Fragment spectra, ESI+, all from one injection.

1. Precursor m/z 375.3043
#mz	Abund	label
157.101	19	C12H13+
183.117	25	C14H15+
197.133	18	C15H17+
209.132	20	C16H17+
225.163	22
235.146	30
249.164	93	C19H21+
250.169	76
315.230	17
375.306	100	C28H39+ (precursor)
Call: Tentative composition C28H39+. This ion alone may not settle the call. Eluted at 443 s.

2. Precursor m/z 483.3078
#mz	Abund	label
327.225	2
355.224	10	C21H32NaO3+
356.234	3
357.240	56	C21H34NaO3+
358.243	8
375.255	4	C23H35O4+
480.541	4
481.294	7
481.551	4
483.308	100	C28H44NaO5+ (precursor)
Call: Tentative composition C28H44NaO5+. Eluted at 447 s.
Chance of each structure for C28H44O5 [M+Na]+: Chaxine D, CC(C)C(C)CCC(C)C1CCC2C(=CC(=O)OC3(C)CCC(O)CC3=O)C(=O)CCC21C (0.23); something else (0.77)

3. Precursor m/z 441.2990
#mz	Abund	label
107.087	25	C8H11+
109.067	26
145.104	23
147.118	27	C11H15+
149.133	100	C11H17+
191.107	46	C12H15O2+
219.211	35	C16H27+
245.152	31
315.232	87	C21H31O2+
316.234	24
Call: Tentatively Jiangxienone, CC(C)C(C)C=CC(C)C1CCC2C(=CC(=O)OC3(C)CCC=CC3=O)C(=O)CCC21C or a related isomer (C28H40O4, [M+H]+). Likely class: Prenol lipids. Eluted at 464 s.
Chance of each structure for C28H40O4 [M+H]+: Jiangxienone, CC(C)C(C)C=CC(C)C1CCC2C(=CC(=O)OC3(C)CCC=CC3=O)C(=O)CCC21C (0.33); something else (0.67)

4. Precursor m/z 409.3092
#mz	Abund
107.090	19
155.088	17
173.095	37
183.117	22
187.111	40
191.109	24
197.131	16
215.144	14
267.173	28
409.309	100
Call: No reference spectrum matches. Formula: undetermined. Eluted at 469 s.

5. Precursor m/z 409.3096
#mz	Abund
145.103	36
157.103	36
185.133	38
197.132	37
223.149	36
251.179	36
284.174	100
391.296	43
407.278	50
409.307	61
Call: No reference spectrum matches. Formula: undetermined. Low-mass fragments fit 157.103 C12H13+. Eluted at 460 s.

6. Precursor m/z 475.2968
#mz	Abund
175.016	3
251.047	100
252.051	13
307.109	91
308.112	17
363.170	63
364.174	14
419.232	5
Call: Tentative composition C28H44O4P+. The call may need more than this one scan. Eluted at 419 s.

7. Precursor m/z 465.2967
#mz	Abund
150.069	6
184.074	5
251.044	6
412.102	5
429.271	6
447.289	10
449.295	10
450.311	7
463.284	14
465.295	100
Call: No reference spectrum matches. Formula: undetermined. Mass differences fit H2O to 447.289. Eluted at 462 s.

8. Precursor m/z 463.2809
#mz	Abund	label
197.090	3
299.061	5
316.234	5
355.224	59	C21H32NaO3+
356.228	7
425.308	5
447.285	29
448.289	5
461.354	3
463.282	100	C28H40NaO4+ (precursor)
Call: Tentative composition C28H40NaO4+. Eluted at 467 s.
Chance of each structure for C28H40O4 [M+Na]+: Jiangxienone, CC(C)C(C)C=CC(C)C1CCC2C(=CC(=O)OC3(C)CCC=CC3=O)C(=O)CCC21C (0.38); something else (0.62)

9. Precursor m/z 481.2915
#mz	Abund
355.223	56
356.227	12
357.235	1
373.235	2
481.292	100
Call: Tentative composition C28H42NaO5+. A better scan would help confirm this. Eluted at 423 s.

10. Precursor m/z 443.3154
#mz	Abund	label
145.102	34	C11H13+
149.134	28
157.102	36	C12H13+
175.112	28	C12H15O+
185.134	29	C14H17+
187.076	29	C12H11O2+
189.091	100	C12H13O2+
197.135	31	C15H17+
283.169	33	C19H23O2+
409.310	32
Call: Tentative composition C28H43O4+. Eluted at 448 s.

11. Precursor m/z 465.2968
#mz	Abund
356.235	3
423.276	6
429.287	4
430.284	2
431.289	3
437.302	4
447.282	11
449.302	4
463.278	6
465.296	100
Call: Ion formula C28H42NaO4+; adduct and structure open. This ion alone may not settle the call. Eluted at 460 s.

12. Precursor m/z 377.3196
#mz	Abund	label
107.088	8
135.119	7
145.102	13	C11H13+
157.101	100	C12H13+
158.104	8
159.117	40	C12H15+
160.121	7
171.120	10
253.194	7
377.321	31	C28H41+ (precursor)
Call: Tentative composition C28H41+. Eluted at 450 s.

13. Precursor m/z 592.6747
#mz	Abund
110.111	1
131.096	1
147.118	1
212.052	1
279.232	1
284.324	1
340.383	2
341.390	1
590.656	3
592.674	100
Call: Tentative composition C41H86N+. A better scan would help confirm this. Eluted at 471 s.

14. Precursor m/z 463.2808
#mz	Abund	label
131.048	1
355.224	42	C21H32NaO3+
356.228	10
357.229	1
373.234	1
463.280	100	C28H40NaO4+ (precursor)
Call: C28H40NaO4+; most likely C28H40O4 as [M+Na]+. No structure assigned. Eluted at 463 s.
Chance of each structure for C28H40O4 [M+Na]+: Jiangxienone, CC(C)C(C)C=CC(C)C1CCC2C(=CC(=O)OC3(C)CCC=CC3=O)C(=O)CCC21C (0.48); something else (0.52)

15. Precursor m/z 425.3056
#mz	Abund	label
95.088	36
109.103	44
143.087	34	C11H11+
145.102	53	C11H13+
171.118	38	C13H15+
183.119	40	C14H15+
185.134	47	C14H17+
189.093	100	C12H13O2+
239.180	47	C18H23+
423.362	35
Call: Tentative composition C28H41O3+. Eluted at 451 s.

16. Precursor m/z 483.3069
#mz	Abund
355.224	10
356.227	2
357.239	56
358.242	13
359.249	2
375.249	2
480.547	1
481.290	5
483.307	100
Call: Tentative composition C28H44NaO5+. A better scan would help confirm this. Eluted at 446 s.

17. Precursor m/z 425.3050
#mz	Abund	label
145.105	17
159.116	17
161.133	19	C12H17+
171.081	17	C12H11O+
173.096	27
189.091	100	C12H13O2+
191.105	19
229.124	18	C15H17O2+
239.144	37	C17H19O+
425.304	18	C28H41O3+ (precursor)
Call: Tentative composition C28H41O3+. Eluted at 455 s.

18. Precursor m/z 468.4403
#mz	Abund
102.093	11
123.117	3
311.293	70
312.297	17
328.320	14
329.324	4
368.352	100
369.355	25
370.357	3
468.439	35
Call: Tentatively CCCCCCCCCCCCCCCCCC(=O)OCCN1C(C)(C)CC(O)CC1(C)C or a related isomer (C29H57NO3, [M+H]+). Eluted at 434 s.

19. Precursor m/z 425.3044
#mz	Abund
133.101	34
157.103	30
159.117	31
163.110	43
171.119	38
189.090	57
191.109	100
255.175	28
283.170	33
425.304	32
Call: Tentative composition C28H41O3+. A better scan would help confirm this. Eluted at 433 s.

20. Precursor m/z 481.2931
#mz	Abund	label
355.224	50	C21H32NaO3+
356.228	11
357.230	1
373.235	2	C21H34NaO4+
481.292	100	C28H42NaO5+ (precursor)
Call: C28H42NaO5+; most likely C28H42O5 as [M+Na]+. No structure assigned. Eluted at 436 s.
Chance of each structure for C28H42O5 [M+Na]+: Chaxine B, CC(C)C(C)C=CC(C)C1CCC2C(=CC(=O)OC3(C)CCC(O)CC3=O)C(=O)CCC21C (0.30); CC(C)C(C)C=CC(C)C1CCC2C(=CC(=O)OC3CCC(C)(O)C(=O)C3)C(=O)CCC21C (0.03); something else (0.67)

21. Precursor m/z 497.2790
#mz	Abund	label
102.092	2	C5H12NO+
117.059	2
184.071	3
235.048	2	C9H7N4O4+
355.229	2
385.146	4
437.296	2
441.216	35	C20H33N4O5S+ (C4H8 lost)
442.217	10
497.279	100	C24H41N4O5S+ (precursor)
Call: [M+H]+ of C24H40N4O5S; best candidate, uncertain: Cc1c(C)c(S(=O)(=O)NC(N)=NCCCC(N)C(=O)OC(C)(C)C)c(C)c2c1OC(C)(C)CC2. A better scan would help confirm this. Eluted at 419 s.
Chance of each structure for C24H40N4O5S [M+H]+: Cc1c(C)c(S(=O)(=O)NC(N)=NCCCC(N)C(=O)OC(C)(C)C)c(C)c2c1OC(C)(C)CC2 (0.54); something else (0.46)

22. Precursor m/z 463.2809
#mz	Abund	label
131.047	1
355.224	46	C21H32NaO3+
356.228	9
357.229	1
373.234	2
463.281	100	C28H40NaO4+ (precursor)
Call: C28H40NaO4+; most likely C28H40O4 as [M+Na]+. No structure assigned. Eluted at 465 s.
Chance of each structure for C28H40O4 [M+Na]+: Jiangxienone, CC(C)C(C)C=CC(C)C1CCC2C(=CC(=O)OC3(C)CCC=CC3=O)C(=O)CCC21C (0.48); something else (0.52)

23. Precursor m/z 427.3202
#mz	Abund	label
107.088	22
145.103	25	C11H13+
147.118	20	C11H15+
171.082	27	C12H11O+
173.096	33
173.132	27	C13H17+
189.091	100	C12H13O2+
239.143	34	C17H19O+
283.168	22
409.313	22	C28H41O2+ (H2O lost)
Call: C28H43O3+; most likely C28H42O3 as [M+H]+. No structure assigned. Likely class: Steroids and steroid derivatives. Eluted at 454 s.

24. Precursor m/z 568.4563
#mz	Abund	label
102.093	10	C5H12NO+
123.118	12	C9H15+
311.295	36	C20H39O2+
312.298	6
328.320	2
368.352	100	C23H46NO2+
369.355	29
370.358	3
394.367	5
568.457	15	C33H62NO6+ (precursor)
Call: C33H62NO6+; most likely C33H61NO6 as [M+H]+. No structure assigned. Eluted at 441 s.
Chance of each structure for C33H61NO6 [M+H]+: CCCCCCCCCCCCCCCCCC(=O)OCCN1C(C)(C)CC(OC(=O)CCC(=O)O)CC1(C)C (in silico) (0.22); something else (0.78)

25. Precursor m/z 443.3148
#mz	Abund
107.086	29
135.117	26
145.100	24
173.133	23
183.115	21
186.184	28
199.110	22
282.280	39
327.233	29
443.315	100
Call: Tentative composition C28H43O4+. Eluted at 458 s.

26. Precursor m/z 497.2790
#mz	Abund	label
123.117	1	C9H15+
202.110	2
235.047	2	C9H7N4O4+
309.120	2	C13H17N4O5+
385.154	5	C16H25N4O5S+
386.160	2
441.158	1
441.216	28	C20H33N4O5S+ (C4H8 lost)
442.216	9
497.279	100	C24H41N4O5S+ (precursor)
Call: [M+H]+ of C24H40N4O5S; best candidate, uncertain: Cc1c(C)c(S(=O)(=O)NC(N)=NCCCC(N)C(=O)OC(C)(C)C)c(C)c2c1OC(C)(C)CC2. A better scan would help confirm this. Eluted at 421 s.
Chance of each structure for C24H40N4O5S [M+H]+: Cc1c(C)c(S(=O)(=O)NC(N)=NCCCC(N)C(=O)OC(C)(C)C)c(C)c2c1OC(C)(C)CC2 (0.54); something else (0.46)

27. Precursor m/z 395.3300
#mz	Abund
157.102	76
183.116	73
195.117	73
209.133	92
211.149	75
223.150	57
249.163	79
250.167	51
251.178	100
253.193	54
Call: Ion formula C28H43O+; adduct and structure open. A better scan would help confirm this. Eluted at 432 s.

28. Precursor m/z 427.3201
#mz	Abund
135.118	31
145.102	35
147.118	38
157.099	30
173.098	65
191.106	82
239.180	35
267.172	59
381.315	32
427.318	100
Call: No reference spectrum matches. Ranked ion formulas (unconfirmed): C26H44NaO3+ (78% of fragment height). Low-mass fragments fit 147.118 C11H15+, 145.102 C11H13+, 135.118 C10H15+. Eluted at 462 s.

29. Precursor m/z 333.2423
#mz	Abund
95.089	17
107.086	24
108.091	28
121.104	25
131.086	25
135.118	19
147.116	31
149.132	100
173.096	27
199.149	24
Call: Ion formula C21H33O3+; adduct and structure open. Eluted at 420 s.

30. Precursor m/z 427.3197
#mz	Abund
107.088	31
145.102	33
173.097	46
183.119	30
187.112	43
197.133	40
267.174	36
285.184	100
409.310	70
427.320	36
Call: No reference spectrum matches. Ranked ion formulas (unconfirmed): C26H44NaO3+ (86% of fragment height). Mass differences fit H2O to 409.310. Low-mass fragments fit 145.102 C11H13+. Eluted at 441 s.

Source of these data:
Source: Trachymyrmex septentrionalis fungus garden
Mass spectrometer: maXis
Material: ant trash material
Extract: dichloromethane:methanol 2:1
Method: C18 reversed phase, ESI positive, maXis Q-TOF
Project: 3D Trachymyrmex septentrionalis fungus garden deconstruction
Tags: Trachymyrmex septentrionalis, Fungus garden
